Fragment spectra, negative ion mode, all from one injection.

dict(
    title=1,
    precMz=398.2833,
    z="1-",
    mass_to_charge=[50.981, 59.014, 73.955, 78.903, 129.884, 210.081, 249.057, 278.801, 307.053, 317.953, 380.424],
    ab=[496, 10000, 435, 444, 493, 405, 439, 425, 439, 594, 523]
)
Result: Formula candidates: C23H41ClNO2- (38% of fragment height). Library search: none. It comes off at 3.0 min. Energy setting: 35.

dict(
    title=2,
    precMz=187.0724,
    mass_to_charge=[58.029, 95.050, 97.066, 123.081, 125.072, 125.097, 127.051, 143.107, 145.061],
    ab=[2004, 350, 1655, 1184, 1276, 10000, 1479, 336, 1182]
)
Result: Ion formula C7H11N2O4-; adduct and structure open. Some main peaks are unassigned, so the spectrum may be mixed. The spectrum may be mixed. It comes off at 3.0 min. Energy setting: 35.

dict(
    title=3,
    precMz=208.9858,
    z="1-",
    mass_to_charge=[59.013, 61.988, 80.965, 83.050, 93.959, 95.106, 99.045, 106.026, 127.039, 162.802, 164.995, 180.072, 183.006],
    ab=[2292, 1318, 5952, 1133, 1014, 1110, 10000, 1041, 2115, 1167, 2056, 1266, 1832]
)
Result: Tentative composition C6H6ClO6-. Another ion of the same compound would help confirm this. Some main peaks are unassigned, so the spectrum may be mixed. It comes off at 3.0 min. Energy setting: 35.

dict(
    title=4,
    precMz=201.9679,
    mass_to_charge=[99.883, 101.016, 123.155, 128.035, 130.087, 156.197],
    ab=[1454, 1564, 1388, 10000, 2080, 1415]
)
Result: No formula scored well. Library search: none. It comes off at 3.0 min. Energy setting: 35.

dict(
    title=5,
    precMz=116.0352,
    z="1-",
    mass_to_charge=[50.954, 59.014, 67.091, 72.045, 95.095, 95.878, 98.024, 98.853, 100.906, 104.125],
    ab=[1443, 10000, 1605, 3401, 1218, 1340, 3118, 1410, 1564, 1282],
    label=["", "C2H3O2- (C2H3NO lost)", "", "C3H6NO- (CO2 lost)", "", "", "C4H4NO2- (H2O lost)", "", "", ""]
)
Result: Tentative composition C4H6NO3-. This scan alone may not settle the call. Estimated probability 0.83. It comes off at 3.0 min. Energy setting: 35.

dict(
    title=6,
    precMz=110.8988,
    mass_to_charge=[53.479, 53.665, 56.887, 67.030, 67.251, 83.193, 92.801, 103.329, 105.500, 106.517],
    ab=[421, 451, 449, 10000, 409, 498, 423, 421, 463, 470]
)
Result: Likely inorganic or metal-containing ion. This scan alone may not settle the call. Estimated probability 0.78. It comes off at 3.0 min. Energy setting: 35.

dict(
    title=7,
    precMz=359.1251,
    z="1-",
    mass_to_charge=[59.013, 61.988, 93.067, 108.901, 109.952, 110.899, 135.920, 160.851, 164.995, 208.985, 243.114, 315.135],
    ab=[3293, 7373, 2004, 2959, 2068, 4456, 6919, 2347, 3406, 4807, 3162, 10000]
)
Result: Tentative composition C18H19N2O6-. This scan alone may not settle the call. The spectrum may be mixed. It comes off at 3.0 min. Energy setting: 35.

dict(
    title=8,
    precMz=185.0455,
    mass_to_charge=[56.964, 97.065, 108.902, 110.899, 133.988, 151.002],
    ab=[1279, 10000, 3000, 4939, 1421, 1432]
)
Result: Likely formula C8H10O5 ([M-H]-, ion C8H9O5-). Some main peaks are unassigned, so the spectrum may be mixed. The spectrum may be mixed. It comes off at 3.0 min. Energy setting: 35.

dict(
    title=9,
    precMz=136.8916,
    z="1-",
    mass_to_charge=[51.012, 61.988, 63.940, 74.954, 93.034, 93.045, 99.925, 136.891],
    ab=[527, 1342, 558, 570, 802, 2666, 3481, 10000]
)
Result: No formula scored well. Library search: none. It comes off at 3.0 min. Energy setting: 35.

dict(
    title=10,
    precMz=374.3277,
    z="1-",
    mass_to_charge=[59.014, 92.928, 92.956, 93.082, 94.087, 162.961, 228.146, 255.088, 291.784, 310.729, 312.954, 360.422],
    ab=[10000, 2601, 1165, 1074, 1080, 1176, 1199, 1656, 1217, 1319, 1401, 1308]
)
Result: Tentative composition C21H44NO4-. This scan alone may not settle the call. The spectrum may be mixed. It comes off at 3.1 min. Energy setting: 35.

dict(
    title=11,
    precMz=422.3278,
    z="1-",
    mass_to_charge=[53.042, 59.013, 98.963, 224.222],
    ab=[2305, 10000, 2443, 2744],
    label=["", "C2H3O2-", "", ""]
)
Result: Tentative composition C25H44NO4-. Estimated probability 0.86. It comes off at 3.1 min. Energy setting: 35.

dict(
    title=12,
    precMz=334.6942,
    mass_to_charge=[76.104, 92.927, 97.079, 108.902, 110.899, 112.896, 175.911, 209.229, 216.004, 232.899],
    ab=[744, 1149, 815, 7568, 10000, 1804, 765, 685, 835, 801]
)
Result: Likely inorganic or metal-containing ion. Estimated probability 0.80. It comes off at 3.1 min. Energy setting: 35.

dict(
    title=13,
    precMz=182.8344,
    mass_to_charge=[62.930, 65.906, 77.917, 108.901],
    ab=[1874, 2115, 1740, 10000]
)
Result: Likely inorganic or metal-containing ion. Estimated probability 0.65. It comes off at 3.1 min. Energy setting: 35.

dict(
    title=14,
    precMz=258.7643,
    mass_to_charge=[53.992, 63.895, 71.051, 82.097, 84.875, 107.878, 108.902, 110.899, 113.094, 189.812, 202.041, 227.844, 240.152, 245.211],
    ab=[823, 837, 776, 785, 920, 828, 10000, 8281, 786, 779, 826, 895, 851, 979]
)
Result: Likely inorganic or metal-containing ion. Estimated probability 0.65. It comes off at 3.2 min. Energy setting: 35.

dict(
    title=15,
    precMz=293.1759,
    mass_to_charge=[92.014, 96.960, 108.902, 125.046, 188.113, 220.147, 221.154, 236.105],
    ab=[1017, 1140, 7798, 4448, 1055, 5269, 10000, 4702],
    label=["", "", "", "", "", "C14H20O2-•", "C14H21O2- (C3H4O2 lost)", "C13H16O4-•"]
)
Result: Ion formula C17H25O4-; adduct and structure open. This scan alone may not settle the call. Estimated probability 0.98. The spectrum may be mixed. It comes off at 3.2 min. Energy setting: 35.

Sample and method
Sample origin: Vibrio cholerae
Instrument: Thermo Fusion Orbitrap
This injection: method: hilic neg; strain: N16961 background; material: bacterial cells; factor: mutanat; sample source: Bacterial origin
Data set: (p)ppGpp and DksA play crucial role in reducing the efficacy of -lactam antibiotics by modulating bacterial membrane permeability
